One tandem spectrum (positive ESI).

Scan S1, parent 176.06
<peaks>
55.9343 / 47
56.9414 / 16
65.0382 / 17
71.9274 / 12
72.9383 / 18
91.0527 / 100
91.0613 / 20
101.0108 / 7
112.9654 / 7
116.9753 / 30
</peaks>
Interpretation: Likely inorganic or metal-containing ion. A better scan would help confirm this. Estimated probability 0.78. RT = 5.8 min

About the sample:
Source: Mus musculus
Acquired on: ABI Sciex 5600 TripleTOF
Sample metadata: genotype: Ahr heterozygous (Ahr+/-); material: serum; treatment: none (chow diet); chromatography: Reversed phase; ACQUITY UPLC BEH C18 (100 x 2.1mm,1.7um)
Project: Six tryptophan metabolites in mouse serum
